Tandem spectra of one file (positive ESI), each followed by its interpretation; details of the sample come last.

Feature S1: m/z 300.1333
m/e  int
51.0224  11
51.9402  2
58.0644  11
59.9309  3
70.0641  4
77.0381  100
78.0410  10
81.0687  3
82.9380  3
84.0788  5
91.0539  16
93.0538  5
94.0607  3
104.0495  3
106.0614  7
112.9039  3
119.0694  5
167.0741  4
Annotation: Ion C16H18N3O3+, likely [M+H]+ of C16H17N3O3; structure open. Confidence 0.75. It comes off at 49 s.

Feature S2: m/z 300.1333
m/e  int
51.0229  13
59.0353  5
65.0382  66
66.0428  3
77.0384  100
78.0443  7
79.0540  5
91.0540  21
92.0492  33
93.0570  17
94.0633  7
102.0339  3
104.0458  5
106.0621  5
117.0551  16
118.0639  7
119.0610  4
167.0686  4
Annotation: Ion C16H18N3O3+, likely [M+H]+ of C16H17N3O3; structure open. Confidence 0.77. It comes off at 53 s.

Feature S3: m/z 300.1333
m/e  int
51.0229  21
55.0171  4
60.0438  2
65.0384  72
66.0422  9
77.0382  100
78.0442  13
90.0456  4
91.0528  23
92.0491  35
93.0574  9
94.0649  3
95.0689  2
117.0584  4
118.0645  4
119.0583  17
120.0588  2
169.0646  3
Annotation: Ion C16H18N3O3+, likely [M+H]+ of C16H17N3O3; structure open. Confidence 0.76. It comes off at 54 s.

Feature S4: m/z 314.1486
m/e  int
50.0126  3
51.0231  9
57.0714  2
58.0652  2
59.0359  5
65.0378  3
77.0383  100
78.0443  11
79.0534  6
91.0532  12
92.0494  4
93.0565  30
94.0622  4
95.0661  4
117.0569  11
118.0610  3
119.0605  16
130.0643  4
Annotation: Best ion formula, uncertain: C17H20N3O3+. Confidence 0.59. It comes off at 54 s.
Possible structures for C17H19N3O3 [M+H]+ (probability): 20% 6-(4-phenyldiazenylanilino)oxane-3,4-diol, OC1COC(Nc2ccc(N=Nc3ccccc3)cc2)CC1O; 80% something else

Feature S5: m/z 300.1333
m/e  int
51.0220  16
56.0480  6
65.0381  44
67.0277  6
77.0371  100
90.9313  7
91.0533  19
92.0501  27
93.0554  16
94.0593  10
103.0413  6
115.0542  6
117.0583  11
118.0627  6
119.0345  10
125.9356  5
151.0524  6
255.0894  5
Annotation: Ion C16H18N3O3+, likely [M+H]+ of C16H17N3O3; structure open. Confidence 0.74. It comes off at 55 s.

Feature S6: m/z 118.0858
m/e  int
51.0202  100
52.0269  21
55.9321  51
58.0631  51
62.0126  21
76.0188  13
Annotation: Ion formula C5H12NO2+; adduct and structure open. A better scan would help confirm this. Some main peaks are unassigned, so the spectrum may be mixed. It comes off at 59 s.

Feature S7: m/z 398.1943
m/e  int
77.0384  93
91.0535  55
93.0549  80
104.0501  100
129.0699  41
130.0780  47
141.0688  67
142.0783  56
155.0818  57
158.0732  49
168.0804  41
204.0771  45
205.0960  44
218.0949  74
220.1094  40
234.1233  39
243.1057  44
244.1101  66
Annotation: Fragments with one fitting formula: 129.0699 C10H9+, 77.0384 C6H5+. No confident formula. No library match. It comes off at 62 s.

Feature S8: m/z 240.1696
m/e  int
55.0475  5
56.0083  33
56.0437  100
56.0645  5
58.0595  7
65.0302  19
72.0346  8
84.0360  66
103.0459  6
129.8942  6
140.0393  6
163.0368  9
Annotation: Best ion formula, uncertain: C12H22N3O2+. A better scan would help confirm this. Some main peaks are unassigned, so the spectrum may be mixed. It comes off at 63 s.

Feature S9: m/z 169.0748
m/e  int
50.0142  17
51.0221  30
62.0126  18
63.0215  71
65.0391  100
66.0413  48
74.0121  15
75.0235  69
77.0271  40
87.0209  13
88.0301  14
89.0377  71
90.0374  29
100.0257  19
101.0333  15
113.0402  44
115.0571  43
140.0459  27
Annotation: Tentatively Norharman, c1ccc2c(c1)[nH]c1cnccc12 or a related isomer (C11H8N2, [M+H]+). A better scan would help confirm this. Confidence 0.62. It comes off at 64 s.

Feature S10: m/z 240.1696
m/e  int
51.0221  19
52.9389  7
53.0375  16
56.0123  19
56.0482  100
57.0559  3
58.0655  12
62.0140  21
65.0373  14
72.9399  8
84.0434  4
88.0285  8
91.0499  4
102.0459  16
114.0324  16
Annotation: Best ion formula, uncertain: C12H22N3O2+. A better scan would help confirm this. Confidence 0.69. It comes off at 64 s.

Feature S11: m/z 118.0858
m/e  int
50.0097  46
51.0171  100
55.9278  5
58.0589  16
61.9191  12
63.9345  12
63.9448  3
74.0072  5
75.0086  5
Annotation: Ion formula C5H12NO2+; adduct and structure open. A better scan would help confirm this. Some main peaks are unassigned, so the spectrum may be mixed. It comes off at 68 s.

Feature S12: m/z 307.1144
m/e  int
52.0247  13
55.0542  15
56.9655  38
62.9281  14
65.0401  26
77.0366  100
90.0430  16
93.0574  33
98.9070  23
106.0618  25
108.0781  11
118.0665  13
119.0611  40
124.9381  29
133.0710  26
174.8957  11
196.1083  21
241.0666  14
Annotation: Fragments with one fitting formula: 55.0542 C4H7+. No confident formula. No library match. It comes off at 70 s.

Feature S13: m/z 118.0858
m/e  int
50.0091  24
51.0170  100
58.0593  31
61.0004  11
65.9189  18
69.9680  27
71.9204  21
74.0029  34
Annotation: Ion formula C5H12NO2+; adduct and structure open. A better scan would help confirm this. Some main peaks are unassigned, so the spectrum may be mixed. It comes off at 71 s.

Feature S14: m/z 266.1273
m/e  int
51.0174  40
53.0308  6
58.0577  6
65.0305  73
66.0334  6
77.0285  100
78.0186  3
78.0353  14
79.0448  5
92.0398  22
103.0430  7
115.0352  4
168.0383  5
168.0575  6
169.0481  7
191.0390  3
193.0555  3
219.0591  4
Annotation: Ion formula C16H16N3O+; adduct and structure open. A better scan would help confirm this. Some main peaks are unassigned, so the spectrum may be mixed. It comes off at 71 s.

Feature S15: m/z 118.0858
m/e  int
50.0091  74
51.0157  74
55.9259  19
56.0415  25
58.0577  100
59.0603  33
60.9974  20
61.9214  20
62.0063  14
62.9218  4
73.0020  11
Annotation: Ion formula C5H12NO2+; adduct and structure open. Some main peaks are unassigned, so the spectrum may be mixed. It comes off at 72 s.

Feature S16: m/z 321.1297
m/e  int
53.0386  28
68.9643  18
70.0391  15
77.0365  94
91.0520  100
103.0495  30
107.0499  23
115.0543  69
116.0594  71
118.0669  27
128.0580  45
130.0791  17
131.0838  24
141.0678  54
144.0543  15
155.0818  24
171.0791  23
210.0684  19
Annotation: Neutral losses: C6H12O6 to 141.0678. Fragments with one fitting formula: 115.0543 C9H7+, 53.0386 C4H5+. No confident formula. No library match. It comes off at 74 s.

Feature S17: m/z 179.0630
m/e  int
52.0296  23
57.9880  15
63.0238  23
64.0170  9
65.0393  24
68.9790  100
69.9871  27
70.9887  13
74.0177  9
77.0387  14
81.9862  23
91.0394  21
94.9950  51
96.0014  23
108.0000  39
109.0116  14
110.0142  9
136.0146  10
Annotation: [M+H]+ of C9H10N2S; best candidate, uncertain: N,N-dimethyl-1,3-benzothiazol-2-amine, CN(C)c1nc2ccccc2s1. Confidence 0.60. It comes off at 74 s.
Possible structures for C9H10N2S [M+H]+ (probability): 60% N,N-dimethyl-1,3-benzothiazol-2-amine, CN(C)c1nc2ccccc2s1; 40% something else

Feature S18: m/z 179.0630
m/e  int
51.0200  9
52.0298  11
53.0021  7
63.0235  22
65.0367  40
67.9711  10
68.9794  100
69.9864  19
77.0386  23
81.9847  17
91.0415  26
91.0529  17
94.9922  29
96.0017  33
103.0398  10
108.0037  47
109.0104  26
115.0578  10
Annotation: [M+H]+ of C9H10N2S; best candidate, uncertain: N,N-dimethyl-1,3-benzothiazol-2-amine, CN(C)c1nc2ccccc2s1. Confidence 0.60. It comes off at 76 s.
Possible structures for C9H10N2S [M+H]+ (probability): 60% N,N-dimethyl-1,3-benzothiazol-2-amine, CN(C)c1nc2ccccc2s1; 40% something else

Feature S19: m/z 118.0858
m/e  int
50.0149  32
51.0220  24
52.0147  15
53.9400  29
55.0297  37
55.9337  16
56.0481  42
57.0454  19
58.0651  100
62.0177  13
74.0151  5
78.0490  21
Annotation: Neutral losses: C2H4O2 to 58.0651. Best ion formula, uncertain: C5H12NO2+. Confidence 0.90. It comes off at 76 s.

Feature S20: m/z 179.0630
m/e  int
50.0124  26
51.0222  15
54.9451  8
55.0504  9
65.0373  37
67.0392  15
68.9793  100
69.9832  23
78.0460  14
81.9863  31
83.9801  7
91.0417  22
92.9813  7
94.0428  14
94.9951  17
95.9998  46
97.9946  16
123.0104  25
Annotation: Ion C9H11N2S+, likely [M+H]+ of C9H10N2S; structure open. Confidence 0.79. It comes off at 76 s.

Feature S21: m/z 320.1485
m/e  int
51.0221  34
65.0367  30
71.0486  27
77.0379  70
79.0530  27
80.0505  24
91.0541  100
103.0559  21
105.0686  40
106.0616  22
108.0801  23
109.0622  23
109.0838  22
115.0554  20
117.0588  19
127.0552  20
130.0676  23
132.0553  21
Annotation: Best ion formula, uncertain: C17H22NO5+. Confidence 0.58. It comes off at 78 s.

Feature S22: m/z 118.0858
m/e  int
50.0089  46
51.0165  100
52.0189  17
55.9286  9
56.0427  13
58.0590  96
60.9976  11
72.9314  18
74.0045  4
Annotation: Ion formula C5H12NO2+; adduct and structure open. A better scan would help confirm this. Some main peaks are unassigned, so the spectrum may be mixed. It comes off at 79 s.

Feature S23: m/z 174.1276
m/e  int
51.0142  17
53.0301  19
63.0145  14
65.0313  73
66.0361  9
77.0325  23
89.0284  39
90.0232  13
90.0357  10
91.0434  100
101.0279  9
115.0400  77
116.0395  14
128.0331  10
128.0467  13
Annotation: Best ion formula, uncertain: C12H16N+. Some main peaks are unassigned, so the spectrum may be mixed. It comes off at 81 s.

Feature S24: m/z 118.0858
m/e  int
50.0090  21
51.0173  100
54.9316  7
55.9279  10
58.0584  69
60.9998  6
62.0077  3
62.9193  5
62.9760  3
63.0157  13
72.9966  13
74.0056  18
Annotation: Ion formula C5H12NO2+; adduct and structure open. A better scan would help confirm this. Some main peaks are unassigned, so the spectrum may be mixed. It comes off at 82 s.

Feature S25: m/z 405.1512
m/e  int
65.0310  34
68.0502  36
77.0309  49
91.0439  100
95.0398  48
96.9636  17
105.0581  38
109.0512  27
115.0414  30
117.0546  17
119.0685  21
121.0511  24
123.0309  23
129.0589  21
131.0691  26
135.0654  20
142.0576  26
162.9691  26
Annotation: Fragments with one fitting formula: 119.0685 C5H11O3+, 68.0502 C4H6N+. No confident formula. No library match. It comes off at 82 s.

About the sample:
Source: Antarctic bacteria
Mass spectrometer: Agilent QTOF
Preparation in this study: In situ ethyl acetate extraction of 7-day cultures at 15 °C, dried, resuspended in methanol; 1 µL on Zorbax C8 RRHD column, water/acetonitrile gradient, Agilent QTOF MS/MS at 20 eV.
Sample metadata: treatment: lipopolysaccharide (LPS); medium: ES
Title: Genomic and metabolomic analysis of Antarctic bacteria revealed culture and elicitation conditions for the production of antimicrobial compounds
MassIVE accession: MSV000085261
